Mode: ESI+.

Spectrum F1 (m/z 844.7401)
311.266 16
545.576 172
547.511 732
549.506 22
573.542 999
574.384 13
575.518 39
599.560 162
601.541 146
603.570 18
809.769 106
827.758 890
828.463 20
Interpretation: The ion is C53H98NO6+. A better scan would help confirm this. Retention time: 26.7 min.

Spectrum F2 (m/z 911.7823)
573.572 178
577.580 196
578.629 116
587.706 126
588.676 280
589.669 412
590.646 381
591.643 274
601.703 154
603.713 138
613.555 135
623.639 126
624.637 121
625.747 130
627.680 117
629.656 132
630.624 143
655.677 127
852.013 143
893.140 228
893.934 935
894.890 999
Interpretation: Best ion formula, uncertain: C57H103N2O6+. Another ion of the same compound would help confirm this. Retention time: 27.0 min.

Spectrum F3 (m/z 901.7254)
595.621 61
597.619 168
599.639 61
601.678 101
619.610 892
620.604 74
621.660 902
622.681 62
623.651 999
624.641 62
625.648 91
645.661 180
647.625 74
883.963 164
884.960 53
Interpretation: The ion is C57H98NaO6+. A better scan would help confirm this. Retention time: 27.0 min.

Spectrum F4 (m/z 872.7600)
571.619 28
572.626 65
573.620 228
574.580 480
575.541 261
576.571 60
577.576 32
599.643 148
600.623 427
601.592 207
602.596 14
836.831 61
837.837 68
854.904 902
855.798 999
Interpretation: Best ion formula, uncertain: C55H100NO6+. What was isolated is the M+2 isotope of that ion. Retention time: 26.8 min.

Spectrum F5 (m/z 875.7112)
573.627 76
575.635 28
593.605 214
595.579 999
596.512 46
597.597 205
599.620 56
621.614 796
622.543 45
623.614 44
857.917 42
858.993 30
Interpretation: Best ion formula, uncertain: C55H96NaO6+. Retention time: 26.8 min.
Fragment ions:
593.605 C43H77+
595.579 C40H76NaO+

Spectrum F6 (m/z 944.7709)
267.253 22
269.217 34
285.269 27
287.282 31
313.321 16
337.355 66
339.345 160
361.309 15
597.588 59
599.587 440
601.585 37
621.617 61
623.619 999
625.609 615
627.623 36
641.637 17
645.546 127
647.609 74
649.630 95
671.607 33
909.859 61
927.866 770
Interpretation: The ion is C61H102NO6+. A better scan would help confirm this. Retention time: 26.7 min.

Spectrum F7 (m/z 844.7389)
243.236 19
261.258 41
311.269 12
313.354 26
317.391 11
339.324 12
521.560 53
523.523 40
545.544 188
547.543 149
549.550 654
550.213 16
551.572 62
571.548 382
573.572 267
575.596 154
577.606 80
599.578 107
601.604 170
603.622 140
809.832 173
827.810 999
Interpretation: The ion is C53H98NO6+. A better scan would help confirm this. Retention time: 27.0 min.

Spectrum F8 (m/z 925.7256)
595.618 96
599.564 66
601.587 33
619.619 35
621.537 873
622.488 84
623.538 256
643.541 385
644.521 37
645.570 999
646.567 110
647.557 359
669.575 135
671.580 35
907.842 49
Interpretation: The ion is C59H98NaO6+. A better scan would help confirm this. Confidence 0.93. Retention time: 26.7 min.
Fragment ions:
599.564 C37H75O5+
623.538 C40H72NaO3+
643.541 C43H72NaO2+

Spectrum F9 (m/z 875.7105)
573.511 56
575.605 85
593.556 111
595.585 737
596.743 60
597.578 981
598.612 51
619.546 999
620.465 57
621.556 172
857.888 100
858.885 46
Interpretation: C55H96NaO6+; most likely C55H96O6 as [M+Na]+. No structure assigned. A better scan would help confirm this. Confidence 0.91. Retention time: 26.9 min.
Fragment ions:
573.511 C34H69O6+
595.585 C42H75O+
621.556 C41H74NaO2+

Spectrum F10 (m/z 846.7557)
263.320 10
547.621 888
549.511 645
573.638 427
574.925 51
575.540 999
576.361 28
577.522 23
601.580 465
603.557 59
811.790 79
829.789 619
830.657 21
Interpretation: Best ion formula, uncertain: C53H100NO6+. Confidence 0.80. Retention time: 27.2 min.
Fragment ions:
547.621 C39H79+
575.540 C38H71O3+
601.580 C37H77O5+
603.557 C36H75O6+

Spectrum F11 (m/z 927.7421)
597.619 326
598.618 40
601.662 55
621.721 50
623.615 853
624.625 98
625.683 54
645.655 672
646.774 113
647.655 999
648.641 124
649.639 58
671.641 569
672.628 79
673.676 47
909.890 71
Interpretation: The ion is C59H100NaO6+. A better scan would help confirm this. Confidence 0.95. Retention time: 27.1 min.
Fragment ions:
597.619 C39H81O3+
623.615 C44H79O+

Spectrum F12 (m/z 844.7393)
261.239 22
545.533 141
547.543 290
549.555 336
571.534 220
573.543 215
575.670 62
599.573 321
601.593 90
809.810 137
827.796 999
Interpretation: The ion is C53H98NO6+. A better scan would help confirm this. Much of the strong signal is not assigned to this ion. Retention time: 26.8 min.

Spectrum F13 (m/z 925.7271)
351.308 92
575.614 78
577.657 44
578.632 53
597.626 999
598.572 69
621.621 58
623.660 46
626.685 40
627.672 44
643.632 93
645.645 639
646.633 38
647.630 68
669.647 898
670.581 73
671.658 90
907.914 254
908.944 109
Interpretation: The ion is C59H98NaO6+. A better scan would help confirm this. Retention time: 26.9 min.

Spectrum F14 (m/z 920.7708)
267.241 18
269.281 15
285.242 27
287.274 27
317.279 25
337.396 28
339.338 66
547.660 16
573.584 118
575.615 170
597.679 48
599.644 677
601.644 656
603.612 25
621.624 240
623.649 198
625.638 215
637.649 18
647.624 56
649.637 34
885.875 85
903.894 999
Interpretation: Best ion formula, uncertain: C59H102NO6+. Retention time: 26.8 min.

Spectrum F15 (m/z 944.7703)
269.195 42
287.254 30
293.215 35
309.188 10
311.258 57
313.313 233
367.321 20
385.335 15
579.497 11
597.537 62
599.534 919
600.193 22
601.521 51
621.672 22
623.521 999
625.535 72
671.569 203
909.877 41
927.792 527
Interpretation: Best ion formula, uncertain: C61H102NO6+. Retention time: 26.8 min.

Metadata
Sample origin: Homo sapiens
Instrument: LTQ Velos ETD
This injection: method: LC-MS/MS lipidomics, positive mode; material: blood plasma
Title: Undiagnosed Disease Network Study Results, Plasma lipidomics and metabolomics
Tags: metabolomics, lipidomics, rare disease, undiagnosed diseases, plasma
